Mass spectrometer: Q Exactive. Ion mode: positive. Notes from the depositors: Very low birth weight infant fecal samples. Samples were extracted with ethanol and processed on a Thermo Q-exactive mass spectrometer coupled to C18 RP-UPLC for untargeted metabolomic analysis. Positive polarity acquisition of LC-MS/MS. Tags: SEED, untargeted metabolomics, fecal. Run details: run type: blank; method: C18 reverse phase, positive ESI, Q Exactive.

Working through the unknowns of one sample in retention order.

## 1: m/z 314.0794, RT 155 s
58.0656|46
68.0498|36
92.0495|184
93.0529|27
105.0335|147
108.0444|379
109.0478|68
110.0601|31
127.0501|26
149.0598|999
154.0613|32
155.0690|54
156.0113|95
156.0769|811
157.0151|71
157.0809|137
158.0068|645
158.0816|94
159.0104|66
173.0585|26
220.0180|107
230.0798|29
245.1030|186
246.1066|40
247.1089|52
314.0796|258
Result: Low-mass fragments fit 158.0816 C7H12NO3+, 92.0495 C6H6N+. No confident formula. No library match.

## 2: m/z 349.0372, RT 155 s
57.0702|212 "C4H9+"
67.0548|223 "C5H7+"
68.9776|149
81.0700|218 "C6H9+"
83.0494|228 "C5H7O+"
85.0651|229 "C5H9O+"
85.1012|221
99.0442|235 "C5H7O2+"
107.0491|999 "C7H7O+"
123.1170|743
173.0594|248
181.0487|403
202.1081|318
313.1787|247
349.0374|257 "C12H14KN4O4S+ precursor"
Result: [M+K]+ of C12H14N4O4S, probably Sulfadimethoxine, COc1cc(NS(=O)(=O)c2ccc(N)cc2)nc(OC)n1. This scan alone may not settle the call.
Ranked candidates for C12H14N4O4S [M+K]+: Sulfadimethoxine, COc1cc(NS(=O)(=O)c2ccc(N)cc2)nc(OC)n1, p=0.78; something else, p=0.22

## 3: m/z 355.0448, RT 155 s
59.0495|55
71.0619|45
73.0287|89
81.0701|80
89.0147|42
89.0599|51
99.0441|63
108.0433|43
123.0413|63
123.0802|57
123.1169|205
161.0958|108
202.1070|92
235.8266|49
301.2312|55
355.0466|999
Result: Low-mass fragments fit 123.1169 C9H15+, 89.0599 C4H9O2+, 81.0701 C6H9+, 73.0287 C3H5O2+, 59.0495 C3H7O+. Candidate ion formulas, none certain: C10H17N2O8P2+ (71% of fragment height). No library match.

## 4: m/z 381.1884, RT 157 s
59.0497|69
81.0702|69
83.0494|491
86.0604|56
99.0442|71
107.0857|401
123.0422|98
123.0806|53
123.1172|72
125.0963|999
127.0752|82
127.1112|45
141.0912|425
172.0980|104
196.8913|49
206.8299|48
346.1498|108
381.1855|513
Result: Low-mass fragments fit 141.0912 C8H13O2+, 125.0963 C8H13O+, 123.1172 C9H15+, 123.0806 C8H11O+, 107.0857 C8H11+, 99.0442 C5H7O2+, 86.0604 C4H8NO+, 83.0494 C5H7O+, 81.0702 C6H9+, 59.0497 C3H7O+. Candidate ion formulas, none certain: C18H30NaO7+ (79% of fragment height); C15H29N2O9+ (83% of fragment height). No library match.

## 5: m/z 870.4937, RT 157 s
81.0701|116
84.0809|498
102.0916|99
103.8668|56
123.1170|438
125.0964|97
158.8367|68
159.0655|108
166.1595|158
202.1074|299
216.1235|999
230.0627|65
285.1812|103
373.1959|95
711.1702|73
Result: Low-mass fragments fit 166.1595 C11H20N+, 125.0964 C8H13O+, 123.1170 C9H15+, 102.0916 C5H12NO+, 84.0809 C5H10N+, 81.0701 C6H9+. No confident formula. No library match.

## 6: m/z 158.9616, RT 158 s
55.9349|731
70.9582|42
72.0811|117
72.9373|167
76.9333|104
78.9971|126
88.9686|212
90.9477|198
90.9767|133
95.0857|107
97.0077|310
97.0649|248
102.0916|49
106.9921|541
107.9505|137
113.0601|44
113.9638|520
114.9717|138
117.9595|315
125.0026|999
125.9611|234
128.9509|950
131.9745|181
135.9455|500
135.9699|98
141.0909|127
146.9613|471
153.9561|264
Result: Likely inorganic or metal-containing ion.

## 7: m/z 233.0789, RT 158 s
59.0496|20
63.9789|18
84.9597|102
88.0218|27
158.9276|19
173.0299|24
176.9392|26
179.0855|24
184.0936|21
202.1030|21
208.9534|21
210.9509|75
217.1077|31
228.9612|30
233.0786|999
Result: Likely inorganic or metal-containing ion. This scan alone may not settle the call.

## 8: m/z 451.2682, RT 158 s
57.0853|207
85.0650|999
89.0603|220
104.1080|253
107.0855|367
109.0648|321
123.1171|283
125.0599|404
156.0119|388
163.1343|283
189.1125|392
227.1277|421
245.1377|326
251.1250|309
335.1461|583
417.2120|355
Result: Low-mass fragments fit 125.0599 C7H9O2+, 123.1171 C9H15+, 107.0855 C8H11+, 89.0603 C4H9O2+, 85.0650 C5H9O+. No confident formula. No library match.
